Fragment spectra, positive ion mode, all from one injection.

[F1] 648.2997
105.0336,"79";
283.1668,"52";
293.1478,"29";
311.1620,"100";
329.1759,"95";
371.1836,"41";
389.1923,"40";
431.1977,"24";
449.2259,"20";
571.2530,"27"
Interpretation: Composition C33H46NO12+; not identified further. A better scan would help confirm this. (p = 0.95). RT 4.1 min.
Fragment ions: 105.0336: C7H5O+ | 311.1620: C20H23O3+ | 329.1759: C20H25O4+ | 371.1836: C22H27O5+ | 449.2259: C20H35NO10+• | 571.2530: C31H39O10+ (C2H7NO2 lost)

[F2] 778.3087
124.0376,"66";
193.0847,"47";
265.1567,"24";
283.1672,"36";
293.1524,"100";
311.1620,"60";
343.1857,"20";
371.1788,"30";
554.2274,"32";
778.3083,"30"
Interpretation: Ion formula probably C41H48NO14+. (p = 0.58). RT 4.3 min.
Fragment ions: 193.0847: C11H13O3+ | 265.1567: C19H21O+ | 283.1672: C19H23O2+ | 293.1524: C20H21O2+ | 311.1620: C20H23O3+ | 371.1788: C29H23+ | 554.2274: C26H36NO12+ | 778.3083: C41H48NO14+ precursor
Possible structures for C41H47NO14 [M+H]+ (probability): Kansuinin e, C=C1C(OC(C)=O)C(OC(=O)c2ccccc2)C(OC(=O)c2cccnc2)C(C)(C)C2OC2C(C)C(=O)C2(OC(C)=O)CC(C)C(OC(C)=O)C2C1OC(C)=O: 0.38 | none of these: 0.62

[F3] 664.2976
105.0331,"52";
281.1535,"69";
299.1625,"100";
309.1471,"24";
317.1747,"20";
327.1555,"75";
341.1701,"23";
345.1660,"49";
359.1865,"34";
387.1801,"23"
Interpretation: Ion formula probably C33H46NO13+. (p = 0.60). RT 4.4 min.
Fragment ions: 105.0331: C7H5O+ | 281.1535: C19H21O2+ | 299.1625: C19H23O3+ | 309.1471: C20H21O3+ | 317.1747: C19H25O4+ | 345.1660: C27H21+ | 359.1865: C21H27O5+ | 387.1801: C22H27O6+

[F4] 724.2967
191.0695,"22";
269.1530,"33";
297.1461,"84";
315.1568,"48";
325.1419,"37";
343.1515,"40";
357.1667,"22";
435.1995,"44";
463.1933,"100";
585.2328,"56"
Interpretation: Tentatively C=C1C(OC(=O)c2ccccc2)C(O)C(=O)C(C)(C)C=CC(C)C(=O)C2(OC(C)=O)C(C1OC(=O)c1ccccc1)C(OC(C)=O)C(C)(O)C2O or a related isomer (C38H42O13, [M+NH4]+). (p = 0.51). RT 4.1 min.
Fragment ions: 191.0695: C11H11O3+ | 269.1530: C18H21O2+ | 297.1461: C19H21O3+ | 315.1568: C19H23O4+ | 325.1419: C20H21O4+ | 343.1515: C20H23O5+ | 435.1995: C23H31O8+ | 463.1933: C24H31O9+ | 585.2328: C31H37O11+ (C7H9NO2 lost)
Possible structures for C38H42O13 [M+NH4]+ (probability): C=C1C(OC(=O)c2ccccc2)C(O)C(=O)C(C)(C)C=CC(C)C(=O)C2(OC(C)=O)C(C1OC(=O)c1ccccc1)C(OC(C)=O)C(C)(O)C2O: 0.27 | none of these: 0.73

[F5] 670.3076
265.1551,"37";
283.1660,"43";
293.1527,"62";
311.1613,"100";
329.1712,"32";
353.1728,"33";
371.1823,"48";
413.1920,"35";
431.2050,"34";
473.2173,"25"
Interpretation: Composition C32H48NO14+; not identified further. RT 3.8 min.

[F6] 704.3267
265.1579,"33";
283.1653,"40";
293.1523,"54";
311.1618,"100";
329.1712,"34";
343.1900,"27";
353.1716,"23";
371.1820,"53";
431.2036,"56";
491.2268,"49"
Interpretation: Ion formula probably C36H50NO13+. (p = 0.51). RT 4.2 min.
Fragment ions: 265.1579: C19H21O+ | 293.1523: C20H21O2+ | 311.1618: C20H23O3+ | 343.1900: C21H27O4+ | 371.1820: C29H23+ | 431.2036: C24H31O7+ | 491.2268: C26H35O9+

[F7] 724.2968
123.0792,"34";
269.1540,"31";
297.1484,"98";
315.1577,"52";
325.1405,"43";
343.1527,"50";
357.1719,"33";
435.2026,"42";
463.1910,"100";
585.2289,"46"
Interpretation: Composition C38H46NO13+; not identified further. (p = 1.00). RT 3.9 min.
Fragment ions: 123.0792: C8H11O+ | 269.1540: C18H21O2+ | 297.1484: C19H21O3+ | 315.1577: C19H23O4+ | 343.1527: C20H23O5+ | 435.2026: C23H31O8+ | 585.2289: C31H37O11+ (C7H9NO2 lost)

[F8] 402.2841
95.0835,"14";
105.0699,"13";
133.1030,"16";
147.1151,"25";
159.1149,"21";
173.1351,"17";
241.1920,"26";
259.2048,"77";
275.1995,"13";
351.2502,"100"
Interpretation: Ion C21H40NO6+, likely [M+NH4]+ of C21H36O6; structure open. RT 3.9 min.

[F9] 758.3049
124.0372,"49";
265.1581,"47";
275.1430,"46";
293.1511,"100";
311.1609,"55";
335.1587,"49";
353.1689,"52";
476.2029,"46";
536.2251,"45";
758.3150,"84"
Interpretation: Formula: undetermined. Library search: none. RT 4.2 min.

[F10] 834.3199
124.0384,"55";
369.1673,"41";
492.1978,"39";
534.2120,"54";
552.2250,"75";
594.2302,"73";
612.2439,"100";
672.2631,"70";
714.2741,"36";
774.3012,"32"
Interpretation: Neutral losses: C2H4O2 to 774.3012. Formula: undetermined. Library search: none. RT 3.9 min.

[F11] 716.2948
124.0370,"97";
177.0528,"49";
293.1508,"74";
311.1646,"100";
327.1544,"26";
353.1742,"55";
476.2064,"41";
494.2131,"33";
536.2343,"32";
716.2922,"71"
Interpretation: Neutral losses: C6H12O6 to 536.2343. Formula: undetermined. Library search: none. RT 3.7 min.

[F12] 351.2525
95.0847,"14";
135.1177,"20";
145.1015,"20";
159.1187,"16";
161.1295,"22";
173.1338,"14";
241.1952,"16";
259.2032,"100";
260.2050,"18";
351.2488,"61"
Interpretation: Small ions: 145.1015 C11H13+, 135.1177 C10H15+. Formula: undetermined. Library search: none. RT 4.0 min.

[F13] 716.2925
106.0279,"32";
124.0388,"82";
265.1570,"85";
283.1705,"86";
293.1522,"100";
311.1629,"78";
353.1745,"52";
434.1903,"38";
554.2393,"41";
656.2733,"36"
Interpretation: Ion C36H46NO14+, likely [M+H]+ of C36H45NO14; structure open. (p = 0.82). RT 3.9 min.
Fragment ions: 106.0279: C6H4NO+ | 124.0388: C6H6NO2+ | 265.1570: C19H21O+ | 283.1705: C19H23O2+ | 293.1522: C20H21O2+ | 311.1629: C20H23O3+ | 353.1745: C22H25O4+ | 434.1903: C23H30O8+• | 554.2393: C30H36NO9+ (C6H10O5 lost) | 656.2733: C34H42NO12+ (C2H4O2 lost)

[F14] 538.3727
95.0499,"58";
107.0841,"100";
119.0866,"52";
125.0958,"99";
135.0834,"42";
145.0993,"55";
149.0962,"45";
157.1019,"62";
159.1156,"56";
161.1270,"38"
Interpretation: Ion C30H52NO7+, likely [M+NH4]+ of C30H48O7; structure open. A better scan would help confirm this. (p = 0.84). RT 3.7 min.
Fragment ions: 95.0499: C6H7O+ | 119.0866: C9H11+ | 125.0958: C8H13O+ | 149.0962: C10H13O+ | 157.1019: C12H13+ | 159.1156: C12H15+

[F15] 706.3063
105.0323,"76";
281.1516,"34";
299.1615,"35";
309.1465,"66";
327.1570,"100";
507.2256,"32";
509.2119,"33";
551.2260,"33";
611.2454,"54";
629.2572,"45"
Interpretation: Composition C35H48NO14+; not identified further. A better scan would help confirm this. (p = 0.98). RT 4.4 min.
Fragment ions: 105.0323: C7H5O+ | 281.1516: C19H21O2+ | 309.1465: C20H21O3+ | 327.1570: C20H23O4+ | 509.2119: C21H35NO13+• | 611.2454: C33H39O11+ (C2H9NO3 lost) | 629.2572: C33H41O12+ (C2H7NO2 lost)

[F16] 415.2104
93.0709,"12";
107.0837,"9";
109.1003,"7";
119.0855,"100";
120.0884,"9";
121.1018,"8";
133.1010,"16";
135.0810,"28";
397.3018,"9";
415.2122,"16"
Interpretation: Ion C24H31O6+, likely [M+H]+ of C24H30O6; structure open. (p = 0.82). RT 3.6 min.
Fragment ions: 93.0709: C7H9+ | 109.1003: C8H13+ | 119.0855: C9H11+ | 121.1018: C9H13+ | 133.1010: C10H13+ | 135.0810: C9H11O+ | 415.2122: C24H31O6+ precursor
Possible structures for C24H32O7 [M+H-H2O]+ (probability): COCC(Cc1ccc(OC)c(OC)c1)C(COC)Cc1cc(OC)c2c(c1)OCO2: 0.14 | none of these: 0.86

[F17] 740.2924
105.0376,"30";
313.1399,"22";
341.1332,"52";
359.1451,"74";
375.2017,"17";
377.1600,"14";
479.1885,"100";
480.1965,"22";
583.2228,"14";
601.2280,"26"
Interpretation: Likely Kansuinine B, C=C1C(OC(=O)c2ccccc2)C(O)C(=O)C(C)(C)C2OC2C(C)C(=O)C2(OC(C)=O)C(C1OC(=O)c1ccccc1)C(OC(C)=O)C(C)(O)C2O (C38H42O14, [M+NH4]+). (p = 0.75). RT 3.9 min.
Fragment ions: 341.1332: C27H17+ | 359.1451: C27H19O+ | 375.2017: C18H31O8+ | 377.1600: C20H25O7+ | 479.1885: C24H31O10+ | 583.2228: C27H37NO13+• | 601.2280: C31H37O12+ (C7H9NO2 lost)
Possible structures for C38H42O14 [M+NH4]+ (probability): Kansuinine B, C=C1C(OC(=O)c2ccccc2)C(O)C(=O)C(C)(C)C2OC2C(C)C(=O)C2(OC(C)=O)C(C1OC(=O)c1ccccc1)C(OC(C)=O)C(C)(O)C2O: 0.75 | kansuinin C, C=C1C(OC(=O)c2ccccc2)C(O)C(=O)C(C)(C)C2OC2C(C)C(=O)C2(O)C(C1OC(=O)c1ccccc1)C(OC(C)=O)C(C)(O)C2OC(C)=O: 0.05 | none of these: 0.20

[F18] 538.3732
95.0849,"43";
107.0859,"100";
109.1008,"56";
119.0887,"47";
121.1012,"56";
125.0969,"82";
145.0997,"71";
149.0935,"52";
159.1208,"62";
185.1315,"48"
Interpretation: Ion C30H52NO7+, likely [M+NH4]+ of C30H48O7; structure open. A better scan would help confirm this. (p = 0.91). RT 3.9 min.
Fragment ions: 95.0849: C7H11+ | 107.0859: C8H11+ | 109.1008: C8H13+ | 121.1012: C9H13+ | 125.0969: C8H13O+ | 185.1315: C14H17+

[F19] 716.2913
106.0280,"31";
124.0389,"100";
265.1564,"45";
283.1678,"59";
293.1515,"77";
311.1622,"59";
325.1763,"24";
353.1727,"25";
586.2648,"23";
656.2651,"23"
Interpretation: Ion C36H46NO14+, likely [M+H]+ of C36H45NO14; structure open. (p = 0.83). RT 4.2 min.
Fragment ions: 106.0280: C6H4NO+ | 124.0389: C6H6NO2+ | 283.1678: C19H23O2+ | 293.1515: C20H21O2+ | 311.1622: C20H23O3+ | 353.1727: C22H25O4+ | 586.2648: C31H40NO10+ (C5H6O4 lost) | 656.2651: C34H42NO12+ (C2H4O2 lost)

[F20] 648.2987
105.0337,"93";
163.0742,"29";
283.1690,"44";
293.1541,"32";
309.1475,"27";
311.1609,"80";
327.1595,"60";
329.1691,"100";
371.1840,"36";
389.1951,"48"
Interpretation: Composition C33H46NO12+; not identified further. A better scan would help confirm this. (p = 0.92). RT 4.3 min.
Fragment ions: 105.0337: C7H5O+ | 163.0742: C10H11O2+ | 283.1690: C19H23O2+ | 293.1541: C20H21O2+ | 309.1475: C20H21O3+ | 327.1595: C20H23O4+ | 371.1840: C22H27O5+ | 389.1951: C22H29O6+

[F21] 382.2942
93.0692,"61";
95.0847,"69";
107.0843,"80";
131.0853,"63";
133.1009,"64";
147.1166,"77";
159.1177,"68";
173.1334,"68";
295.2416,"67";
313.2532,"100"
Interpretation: Ion C22H40NO4+, likely [M+NH4]+ of C22H36O4; structure open. (p = 0.81). RT 4.4 min.
Fragment ions: 93.0692: C7H9+ | 95.0847: C7H11+ | 107.0843: C8H11+ | 131.0853: C10H11+ | 133.1009: C10H13+ | 147.1166: C11H15+ | 159.1177: C12H15+ | 173.1334: C13H17+

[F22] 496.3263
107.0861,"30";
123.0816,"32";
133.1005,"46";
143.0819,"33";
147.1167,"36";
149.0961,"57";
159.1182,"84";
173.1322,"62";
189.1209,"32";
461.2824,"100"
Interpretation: Ion formula probably C27H46NO7+. RT 3.9 min.

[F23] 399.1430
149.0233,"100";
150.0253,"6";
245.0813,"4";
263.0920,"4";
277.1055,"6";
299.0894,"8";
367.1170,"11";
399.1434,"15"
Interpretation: Ion C22H23O7+, likely [M+H]+ of C22H22O7; structure open. (p = 0.85). RT 3.7 min.
Fragment ions: 149.0233: C8H5O3+ | 245.0813: C14H13O4+ (C8H10O3 lost) | 263.0920: C14H15O5+ (C8H8O2 lost) | 277.1055: C15H17O5+ (C7H6O2 lost) | 299.0894: C17H15O5+ (C5H8O2 lost) | 367.1170: C21H19O6+ (CH4O lost) | 399.1434: C22H23O7+ precursor

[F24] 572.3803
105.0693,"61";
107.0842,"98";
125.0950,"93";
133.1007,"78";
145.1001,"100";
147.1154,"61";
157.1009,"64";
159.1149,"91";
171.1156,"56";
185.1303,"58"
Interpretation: Ion C30H54NO9+, likely [M+NH4]+ of C30H50O9; structure open. (p = 0.90). RT 3.6 min.
Fragment ions: 105.0693: C8H9+ | 125.0950: C8H13O+ | 133.1007: C10H13+ | 145.1001: C11H13+ | 157.1009: C12H13+ | 171.1156: C13H15+

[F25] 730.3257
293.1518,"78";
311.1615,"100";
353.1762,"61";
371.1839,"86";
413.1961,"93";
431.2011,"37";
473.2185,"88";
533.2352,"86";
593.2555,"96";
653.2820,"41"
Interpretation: Composition C34H52NO16+; not identified further. (p = 0.99). RT 4.1 min.
Fragment ions: 293.1518: C20H21O2+ | 353.1762: C22H25O4+ | 371.1839: C22H27O5+ | 413.1961: C24H29O6+ | 473.2185: C26H33O8+ | 533.2352: C28H37O10+ (C6H15NO6 lost) | 593.2555: C30H41O12+ (C4H11NO4 lost) | 653.2820: C32H45O14+ (C2H7NO2 lost)

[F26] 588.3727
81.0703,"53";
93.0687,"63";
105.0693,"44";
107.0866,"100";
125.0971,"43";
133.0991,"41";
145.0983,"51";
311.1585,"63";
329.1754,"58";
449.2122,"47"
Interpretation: Ion formula probably C30H54NO10+. A better scan would help confirm this. (p = 0.74). RT 4.1 min.
Fragment ions: 81.0703: C6H9+ | 93.0687: C7H9+ | 105.0693: C8H9+ | 107.0866: C8H11+ | 125.0971: C8H13O+

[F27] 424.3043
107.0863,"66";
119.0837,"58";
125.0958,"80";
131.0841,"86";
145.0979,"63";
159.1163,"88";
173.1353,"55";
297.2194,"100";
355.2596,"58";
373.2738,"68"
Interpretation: Composition C24H42NO5+; not identified further. RT 4.3 min.

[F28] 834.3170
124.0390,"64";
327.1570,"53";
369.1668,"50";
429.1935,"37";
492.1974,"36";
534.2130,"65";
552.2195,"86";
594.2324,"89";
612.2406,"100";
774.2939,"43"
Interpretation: Neutral losses: C2H4O2 to 774.2939. Formula: undetermined. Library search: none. RT 4.2 min.

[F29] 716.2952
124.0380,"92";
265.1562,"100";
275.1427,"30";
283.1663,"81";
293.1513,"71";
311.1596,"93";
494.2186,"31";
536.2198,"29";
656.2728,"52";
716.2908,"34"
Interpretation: Ion C36H46NO14+, likely [M+H]+ of C36H45NO14; structure open. A better scan would help confirm this. (p = 0.71). RT 3.8 min.
Fragment ions: 275.1427: C20H19O+ | 293.1513: C20H21O2+ | 494.2186: C28H32NO7+ | 536.2198: C34H32O6+• | 656.2728: C34H42NO12+ (C2H4O2 lost) | 716.2908: C36H46NO14+ precursor

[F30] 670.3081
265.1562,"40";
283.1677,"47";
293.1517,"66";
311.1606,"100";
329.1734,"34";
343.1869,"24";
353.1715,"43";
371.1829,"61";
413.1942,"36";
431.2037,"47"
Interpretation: Ion C32H48NO14+, likely [M+NH4]+ of C32H44O14; structure open. (p = 0.99). RT 4.2 min.
Fragment ions: 283.1677: C19H23O2+ | 293.1517: C20H21O2+ | 329.1734: C20H25O4+ | 371.1829: C22H27O5+ | 413.1942: C24H29O6+ | 431.2037: C24H31O7+

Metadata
Source: Euphorbia cyparissias
Instrument: Maxis II q-TOF
Preparation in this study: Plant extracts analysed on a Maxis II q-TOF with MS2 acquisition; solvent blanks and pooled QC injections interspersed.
Data set: Various plant parts
MassIVE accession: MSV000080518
